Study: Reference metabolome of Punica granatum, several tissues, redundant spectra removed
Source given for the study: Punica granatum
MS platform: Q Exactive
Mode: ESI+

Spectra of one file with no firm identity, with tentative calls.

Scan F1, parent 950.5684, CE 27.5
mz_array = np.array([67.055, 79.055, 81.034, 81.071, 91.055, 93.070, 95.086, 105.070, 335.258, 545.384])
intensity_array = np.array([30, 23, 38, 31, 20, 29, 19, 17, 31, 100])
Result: Small ions: 105.070 C8H9+, 95.086 C7H11+, 93.070 C7H9+, 91.055 C7H7+. Formula: undetermined. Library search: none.

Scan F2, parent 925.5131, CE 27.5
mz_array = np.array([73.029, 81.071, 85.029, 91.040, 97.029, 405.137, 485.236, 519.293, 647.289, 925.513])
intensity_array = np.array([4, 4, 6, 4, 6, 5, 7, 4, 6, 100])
annotation = ["C3H5O2+", "C6H9+", "C4H5O2+", "C3H7O3+", "C5H5O2+", "C15H26NaO11+", "C22H38NaO10+", "C27H44NaO8+", "C28H48NaO15+", "C46H78NaO17+ precursor"]
Result: Ion formula probably C46H78NaO17+.

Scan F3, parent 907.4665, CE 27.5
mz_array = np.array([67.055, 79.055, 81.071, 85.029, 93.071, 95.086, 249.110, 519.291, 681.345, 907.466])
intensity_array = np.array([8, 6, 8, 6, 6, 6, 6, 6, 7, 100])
annotation = ["C5H7+", "C6H7+", "C6H9+", "C4H5O2+", "C7H9+", "C7H11+", "C12H18NaO4+", "", "", "C45H72NaO17+ precursor"]
Result: C45H72NaO17+; most likely C45H72O17 as [M+Na]+. No structure assigned.

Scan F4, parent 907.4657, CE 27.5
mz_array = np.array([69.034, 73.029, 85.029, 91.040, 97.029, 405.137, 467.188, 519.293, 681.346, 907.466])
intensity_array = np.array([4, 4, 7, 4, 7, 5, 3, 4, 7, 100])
annotation = ["C4H5O+", "C3H5O2+", "C4H5O2+", "C3H7O3+", "C5H5O2+", "C15H26NaO11+", "C21H32NaO10+", "C27H44NaO8+", "C33H54NaO13+", "C45H72NaO17+ precursor"]
Result: C45H72NaO17+; most likely C45H72O17 as [M+Na]+. No structure assigned.

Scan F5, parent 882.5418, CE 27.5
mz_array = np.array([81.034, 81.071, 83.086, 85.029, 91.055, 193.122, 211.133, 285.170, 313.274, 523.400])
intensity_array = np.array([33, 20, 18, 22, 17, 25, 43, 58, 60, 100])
annotation = ["C5H5O+", "C6H9+", "C6H11+", "C4H5O2+", "C7H7+", "C12H17O2+", "C12H19O3+", "C15H25O5+", "C19H37O3+", "C31H55O6+"]
Result: C43H80NO17+; most likely C43H76O17 as [M+NH4]+. No structure assigned.

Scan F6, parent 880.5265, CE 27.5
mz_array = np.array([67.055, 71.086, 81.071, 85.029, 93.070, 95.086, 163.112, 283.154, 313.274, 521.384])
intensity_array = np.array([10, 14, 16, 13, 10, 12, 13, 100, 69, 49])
annotation = ["C5H7+", "C5H11+", "C6H9+", "C4H5O2+", "C7H9+", "C7H11+", "C11H15O+", "C15H23O5+", "C19H37O3+", "C31H53O6+"]
Result: C43H78NO17+; most likely C43H74O17 as [M+NH4]+. No structure assigned.

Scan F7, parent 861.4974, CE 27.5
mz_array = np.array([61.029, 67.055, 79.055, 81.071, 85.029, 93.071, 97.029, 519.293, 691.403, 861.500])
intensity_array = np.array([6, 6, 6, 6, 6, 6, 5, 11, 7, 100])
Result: Small ions: 97.029 C5H5O2+. Formula: undetermined. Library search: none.

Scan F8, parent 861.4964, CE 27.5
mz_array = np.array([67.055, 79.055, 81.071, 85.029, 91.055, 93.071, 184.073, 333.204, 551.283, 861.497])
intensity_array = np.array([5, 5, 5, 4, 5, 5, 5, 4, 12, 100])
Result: Small ions: 91.055 C7H7+. Formula: undetermined. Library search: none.

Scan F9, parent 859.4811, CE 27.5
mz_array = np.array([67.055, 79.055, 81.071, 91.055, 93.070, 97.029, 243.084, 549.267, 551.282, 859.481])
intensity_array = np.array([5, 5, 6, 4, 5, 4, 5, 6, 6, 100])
annotation = ["C5H7+", "C6H7+", "C6H9+", "C7H7+", "C7H9+", "C5H5O2+", "C9H16NaO6+", "C27H42NaO10+", "C27H44NaO10+", "C45H72NaO14+ precursor"]
Result: Ion formula probably C45H72NaO14+.

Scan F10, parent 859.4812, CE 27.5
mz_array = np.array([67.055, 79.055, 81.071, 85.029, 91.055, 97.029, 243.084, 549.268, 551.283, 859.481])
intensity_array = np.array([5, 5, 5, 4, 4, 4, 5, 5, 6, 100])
annotation = ["C5H7+", "C6H7+", "C6H9+", "C4H5O2+", "C7H7+", "C5H5O2+", "C9H16NaO6+", "C27H42NaO10+", "C27H44NaO10+", "C45H72NaO14+ precursor"]
Result: Ion formula probably C45H72NaO14+.

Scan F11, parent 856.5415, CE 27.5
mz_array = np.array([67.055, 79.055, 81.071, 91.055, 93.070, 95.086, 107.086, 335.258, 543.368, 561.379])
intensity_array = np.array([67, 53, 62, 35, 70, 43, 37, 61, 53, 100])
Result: Small ions: 107.086 C8H11+, 95.086 C7H11+, 93.070 C7H9+, 91.055 C7H7+. Formula: undetermined. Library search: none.

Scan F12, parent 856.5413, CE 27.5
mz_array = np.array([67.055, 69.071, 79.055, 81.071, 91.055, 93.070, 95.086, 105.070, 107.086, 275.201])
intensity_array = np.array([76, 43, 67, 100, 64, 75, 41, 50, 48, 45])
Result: Small ions: 107.086 C8H11+, 105.070 C8H9+, 95.086 C7H11+, 93.070 C7H9+, 91.055 C7H7+. Formula: undetermined. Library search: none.

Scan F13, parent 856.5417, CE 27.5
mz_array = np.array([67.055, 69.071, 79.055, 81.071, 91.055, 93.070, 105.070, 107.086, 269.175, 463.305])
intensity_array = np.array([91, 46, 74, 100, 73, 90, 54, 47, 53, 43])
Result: Small ions: 107.086 C8H11+, 105.070 C8H9+, 93.070 C7H9+, 91.055 C7H7+. Formula: undetermined. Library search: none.

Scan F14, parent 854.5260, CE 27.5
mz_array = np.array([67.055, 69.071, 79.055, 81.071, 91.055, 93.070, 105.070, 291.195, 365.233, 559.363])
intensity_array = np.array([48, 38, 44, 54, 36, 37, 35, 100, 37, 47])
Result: Small ions: 105.070 C8H9+, 93.070 C7H9+, 91.055 C7H7+. Formula: undetermined. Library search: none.

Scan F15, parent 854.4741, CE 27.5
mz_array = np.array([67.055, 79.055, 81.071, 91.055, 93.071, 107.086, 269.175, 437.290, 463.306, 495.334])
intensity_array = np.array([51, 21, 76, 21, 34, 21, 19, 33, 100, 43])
annotation = ["C5H7+", "C6H7+", "C6H9+", "C7H7+", "C7H9+", "C8H11+", "C15H25O4+", "C25H41O6+", "C27H43O6+", ""]
Result: C40H72NO18+; most likely C40H68O18 as [M+NH4]+. No structure assigned.

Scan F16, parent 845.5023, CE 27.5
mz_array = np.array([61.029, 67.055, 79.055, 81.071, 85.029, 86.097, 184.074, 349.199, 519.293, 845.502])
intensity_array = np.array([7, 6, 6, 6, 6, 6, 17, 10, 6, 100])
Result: Formula: undetermined. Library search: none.

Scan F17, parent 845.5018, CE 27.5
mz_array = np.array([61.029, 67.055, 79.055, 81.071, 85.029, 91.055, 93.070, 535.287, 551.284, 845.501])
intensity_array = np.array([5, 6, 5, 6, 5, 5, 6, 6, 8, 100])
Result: Small ions: 93.070 C7H9+, 91.055 C7H7+, 79.055 C6H7+. Formula: undetermined. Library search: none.

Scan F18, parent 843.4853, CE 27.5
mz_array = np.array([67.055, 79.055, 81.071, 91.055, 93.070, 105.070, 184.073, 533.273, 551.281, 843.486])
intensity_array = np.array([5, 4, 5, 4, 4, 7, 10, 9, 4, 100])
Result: Small ions: 105.070 C8H9+, 93.070 C7H9+, 91.055 C7H7+. Formula: undetermined. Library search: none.

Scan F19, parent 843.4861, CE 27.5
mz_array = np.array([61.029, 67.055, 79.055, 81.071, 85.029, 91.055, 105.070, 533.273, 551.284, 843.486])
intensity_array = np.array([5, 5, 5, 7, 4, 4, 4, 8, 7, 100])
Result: Small ions: 105.070 C8H9+, 91.055 C7H7+, 85.029 C4H5O2+. Formula: undetermined. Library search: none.

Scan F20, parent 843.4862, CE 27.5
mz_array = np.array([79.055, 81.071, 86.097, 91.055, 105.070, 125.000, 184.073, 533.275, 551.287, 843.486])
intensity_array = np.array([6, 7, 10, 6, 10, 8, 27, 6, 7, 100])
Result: Small ions: 105.070 C8H9+. Formula: undetermined. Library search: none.

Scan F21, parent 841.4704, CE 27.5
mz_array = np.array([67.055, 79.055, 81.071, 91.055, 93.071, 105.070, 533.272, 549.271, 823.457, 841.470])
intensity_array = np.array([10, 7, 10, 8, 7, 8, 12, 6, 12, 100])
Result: Small ions: 105.070 C8H9+, 91.055 C7H7+. Formula: undetermined. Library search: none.

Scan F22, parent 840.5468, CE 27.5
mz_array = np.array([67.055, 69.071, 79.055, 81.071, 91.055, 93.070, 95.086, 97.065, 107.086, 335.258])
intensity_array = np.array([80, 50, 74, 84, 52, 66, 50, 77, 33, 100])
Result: Small ions: 107.086 C8H11+, 97.065 C6H9O+, 95.086 C7H11+, 93.070 C7H9+, 91.055 C7H7+. Formula: undetermined. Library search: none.

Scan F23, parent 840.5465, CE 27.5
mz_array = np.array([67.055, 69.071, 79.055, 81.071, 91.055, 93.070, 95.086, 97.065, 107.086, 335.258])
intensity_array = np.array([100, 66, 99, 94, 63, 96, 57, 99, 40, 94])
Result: Small ions: 107.086 C8H11+, 97.065 C6H9O+, 95.086 C7H11+, 93.070 C7H9+. Formula: undetermined. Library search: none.

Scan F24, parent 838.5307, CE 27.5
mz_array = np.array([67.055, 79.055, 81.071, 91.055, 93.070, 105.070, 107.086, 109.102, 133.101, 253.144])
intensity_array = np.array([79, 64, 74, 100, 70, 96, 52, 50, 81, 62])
annotation = ["C5H7+", "C6H7+", "C6H9+", "C7H7+", "C7H9+", "C8H9+", "C8H11+", "C8H13+", "C10H13+", "C14H21O4+"]
Result: Ion formula probably C45H76NO13+.

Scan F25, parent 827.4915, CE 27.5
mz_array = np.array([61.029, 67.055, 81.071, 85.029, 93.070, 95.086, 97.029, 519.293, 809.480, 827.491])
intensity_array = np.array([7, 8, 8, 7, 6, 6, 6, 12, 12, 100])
annotation = ["C2H5O2+", "C5H7+", "C6H9+", "C4H5O2+", "C7H9+", "C7H11+", "C5H5O2+", "C27H44NaO8+", "", "C45H72NaO12+ precursor"]
Result: C45H72NaO12+; most likely C45H72O12 as [M+Na]+. No structure assigned.

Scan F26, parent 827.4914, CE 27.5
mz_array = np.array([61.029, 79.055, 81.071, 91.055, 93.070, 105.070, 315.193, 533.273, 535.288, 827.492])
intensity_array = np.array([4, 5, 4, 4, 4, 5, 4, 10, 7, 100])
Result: Small ions: 105.070 C8H9+, 93.070 C7H9+, 91.055 C7H7+. Formula: undetermined. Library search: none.

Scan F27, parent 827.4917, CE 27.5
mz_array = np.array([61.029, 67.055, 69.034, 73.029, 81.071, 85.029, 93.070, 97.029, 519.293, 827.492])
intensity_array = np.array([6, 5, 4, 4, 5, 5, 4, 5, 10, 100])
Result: Small ions: 97.029 C5H5O2+, 93.070 C7H9+. Formula: undetermined. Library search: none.

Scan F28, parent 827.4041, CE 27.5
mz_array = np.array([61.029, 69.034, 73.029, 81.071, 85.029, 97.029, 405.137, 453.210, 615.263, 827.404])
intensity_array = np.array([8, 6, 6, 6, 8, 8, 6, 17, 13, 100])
annotation = ["C2H5O2+", "C4H5O+", "C3H5O2+", "C6H9+", "C4H5O2+", "C5H5O2+", "C15H26NaO11+", "C21H34NaO9+", "C27H44NaO14+", "C39H64NaO17+ precursor"]
Result: Ion formula probably C39H64NaO17+.

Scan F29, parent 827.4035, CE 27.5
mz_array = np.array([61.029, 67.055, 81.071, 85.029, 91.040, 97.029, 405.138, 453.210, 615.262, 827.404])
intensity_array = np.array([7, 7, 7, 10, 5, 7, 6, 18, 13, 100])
annotation = ["C2H5O2+", "C5H7+", "C6H9+", "C4H5O2+", "C3H7O3+", "C5H5O2+", "C15H26NaO11+", "C21H34NaO9+", "C27H44NaO14+", "C39H64NaO17+ precursor"]
Result: Ion formula probably C39H64NaO17+.

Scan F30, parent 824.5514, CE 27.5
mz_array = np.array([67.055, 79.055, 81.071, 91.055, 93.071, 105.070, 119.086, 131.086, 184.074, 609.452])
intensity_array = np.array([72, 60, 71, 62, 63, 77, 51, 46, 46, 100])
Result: Small ions: 131.086 C10H11+, 119.086 C9H11+, 105.070 C8H9+, 91.055 C7H7+. Formula: undetermined. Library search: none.

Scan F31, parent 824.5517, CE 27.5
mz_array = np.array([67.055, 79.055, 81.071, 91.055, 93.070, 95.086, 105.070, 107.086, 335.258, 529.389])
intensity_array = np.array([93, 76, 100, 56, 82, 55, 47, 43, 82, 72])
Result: Small ions: 107.086 C8H11+, 105.070 C8H9+, 95.086 C7H11+, 93.070 C7H9+, 91.055 C7H7+. Formula: undetermined. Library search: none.

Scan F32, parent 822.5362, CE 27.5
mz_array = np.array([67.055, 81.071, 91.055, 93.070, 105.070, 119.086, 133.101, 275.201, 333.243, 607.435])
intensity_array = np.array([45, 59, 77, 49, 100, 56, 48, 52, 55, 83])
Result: Small ions: 133.101 C10H13+, 119.086 C9H11+, 105.070 C8H9+, 93.070 C7H9+. Formula: undetermined. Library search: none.

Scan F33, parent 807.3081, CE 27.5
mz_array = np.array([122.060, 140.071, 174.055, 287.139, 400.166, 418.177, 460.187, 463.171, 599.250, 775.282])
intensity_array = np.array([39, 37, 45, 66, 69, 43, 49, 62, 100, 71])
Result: Losses from the precursor: CH4O to 775.282. Small ions: 140.071 C7H10NO2+, 122.060 C7H8NO+. Formula: undetermined. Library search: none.

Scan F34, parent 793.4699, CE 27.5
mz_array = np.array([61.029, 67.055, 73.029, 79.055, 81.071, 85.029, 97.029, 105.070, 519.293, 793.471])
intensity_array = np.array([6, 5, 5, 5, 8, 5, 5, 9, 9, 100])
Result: Small ions: 105.070 C8H9+, 97.029 C5H5O2+. Formula: undetermined. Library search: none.
